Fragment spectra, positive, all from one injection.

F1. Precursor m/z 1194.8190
83.0492	9	C5H7O+
107.0491	20	C7H7O+ hydroxybenzyl
149.0598	9	C9H9O2+
163.1118	35	C11H15O+
203.1433	4
205.1222	8	C13H17O2+
219.1745	100	C15H23O+ (*Cc1cc(C(C)(C)C)c(O)c(C(C)(C)C)c1)
415.1765	7	C23H27O7+
471.2381	4	C27H35O7+
563.2273	52
619.2884	20
675.3527	20	C40H51O9+
729.2885	13	C41H45O12+
731.4169	16	C44H59O9+
785.3521	4	C45H53O12+
787.4745	4
-> Likely Antioxidant 1010, CC(C)(C)c1cc(CCC(=O)OCC(COC(=O)CCc2cc(C(C)(C)C)c(O)c(C(C)(C)C)c2)(COC(=O)CCc2cc(C(C)(C)C)c(O)c(C(C)(C)C)c2)COC(=O)CCc2cc(C(C)(C)C)c(O)c(C(C)(C)C)c2)cc(C(C)(C)C)c1O (C73H108O12, [M+NH4]+). RT = 6.6 min.
Possible structures for C73H108O12 [M+NH4]+ (probability): 0.85 Antioxidant 1010, CC(C)(C)c1cc(CCC(=O)OCC(COC(=O)CCc2cc(C(C)(C)C)c(O)c(C(C)(C)C)c2)(COC(=O)CCc2cc(C(C)(C)C)c(O)c(C(C)(C)C)c2)COC(=O)CCc2cc(C(C)(C)C)c(O)c(C(C)(C)C)c2)cc(C(C)(C)C)c1O; 0.15 not listed

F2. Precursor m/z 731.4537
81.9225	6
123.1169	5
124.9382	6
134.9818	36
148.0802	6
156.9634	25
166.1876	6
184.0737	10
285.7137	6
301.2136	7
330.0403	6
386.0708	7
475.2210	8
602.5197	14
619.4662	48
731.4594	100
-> Best ion formula, uncertain: C40H67NaO8P+. The selected precursor is its M+2 isotope peak. RT = 7.7 min

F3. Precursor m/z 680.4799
327.0776	18	C18H16O4P+
383.1407	34	C22H24O4P+
439.2031	58	C26H32O4P+
495.2656	100	C30H40O4P+
551.3282	46	C34H48O4P+
607.3909	48	C38H56O4P+ (loss of C4H11N)
663.4532	29	C42H64O4P+ (loss of NH3)
-> Likely Tris(2,4-di-tert-butylphenyl)phosphate, CC(C)(C)c1ccc(OP(=O)(Oc2ccc(C(C)(C)C)cc2C(C)(C)C)Oc2ccc(C(C)(C)C)cc2C(C)(C)C)c(C(C)(C)C)c1 (C42H63O4P, [M+NH4]+). Class: Organic phosphoric acids and derivatives. RT = 7.6 min.
Possible structures for C42H63O4P [M+NH4]+ (probability): 0.84 Tris(2,4-di-tert-butylphenyl)phosphate, CC(C)(C)c1ccc(OP(=O)(Oc2ccc(C(C)(C)C)cc2C(C)(C)C)Oc2ccc(C(C)(C)C)cc2C(C)(C)C)c(C(C)(C)C)c1; 0.16 not listed

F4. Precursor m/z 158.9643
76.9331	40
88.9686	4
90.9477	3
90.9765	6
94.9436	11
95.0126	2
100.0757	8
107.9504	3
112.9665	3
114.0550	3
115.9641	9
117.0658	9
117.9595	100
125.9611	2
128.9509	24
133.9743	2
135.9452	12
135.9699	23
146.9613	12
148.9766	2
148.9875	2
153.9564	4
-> Reads as inorganic or metal-containing ion. RT = 7.7 min

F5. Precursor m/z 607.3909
94.0640	2
128.1073	2
189.7926	2
292.3124	2
298.0108	2
327.0775	32	C18H16O4P+
355.9775	3
357.2544	3
383.1405	33	C22H24O4P+
439.2025	56	C26H32O4P+
495.2653	100	C30H40O4P+
551.3271	38	C34H48O4P+ (loss of C4H8)
607.3906	4	C38H56O4P+ precursor
-> Ion C38H56O4P+, likely [M+H]+ of C38H55O4P; structure open. RT = 6.7 min.
Possible structures for C38H55O4P [M+H]+ (probability): 0.16 CC(C)(C)c1ccc(OP(=O)(Oc2ccc(C(C)(C)C)cc2C(C)(C)C)Oc2ccc(C(C)(C)C)cc2C(C)(C)C)cc1 (in silico); 0.04 (2-tert-butylphenyl) bis(2,4-ditert-butylphenyl) phosphate, CC(C)(C)c1ccc(OP(=O)(Oc2ccccc2C(C)(C)C)Oc2ccc(C(C)(C)C)cc2C(C)(C)C)c(C(C)(C)C)c1; 0.80 not listed

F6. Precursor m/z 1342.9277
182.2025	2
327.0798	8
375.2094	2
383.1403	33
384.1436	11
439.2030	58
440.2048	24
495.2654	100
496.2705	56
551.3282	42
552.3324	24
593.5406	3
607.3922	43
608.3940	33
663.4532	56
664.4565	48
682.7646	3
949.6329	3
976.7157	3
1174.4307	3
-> Best ion formula, uncertain: C84H130NO8P2+. This ion alone may not settle the call. RT = 7.5 min

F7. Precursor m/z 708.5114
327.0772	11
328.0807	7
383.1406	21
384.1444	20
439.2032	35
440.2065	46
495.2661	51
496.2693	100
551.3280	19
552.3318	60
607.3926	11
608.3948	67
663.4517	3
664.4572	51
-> Formula candidates: C37H76NO7P2+ (96% of fragment height). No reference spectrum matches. RT = 7.5 min

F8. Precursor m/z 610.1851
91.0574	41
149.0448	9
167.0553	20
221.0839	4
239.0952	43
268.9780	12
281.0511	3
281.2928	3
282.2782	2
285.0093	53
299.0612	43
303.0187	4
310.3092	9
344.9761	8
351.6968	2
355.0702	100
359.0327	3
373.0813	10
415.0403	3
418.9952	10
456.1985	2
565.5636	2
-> Reads as siloxane background ion. RT = 7.3 min

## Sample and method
Organism: Cucumis melo
Mass spectrometer: Q Exactive
Study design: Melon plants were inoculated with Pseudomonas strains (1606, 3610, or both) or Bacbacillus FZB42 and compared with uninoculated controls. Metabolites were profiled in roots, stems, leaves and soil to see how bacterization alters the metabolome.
Run details: treatment: uninoculated control; material: root
Data set: bacterized plants
Tags: Bacterized plants
Repository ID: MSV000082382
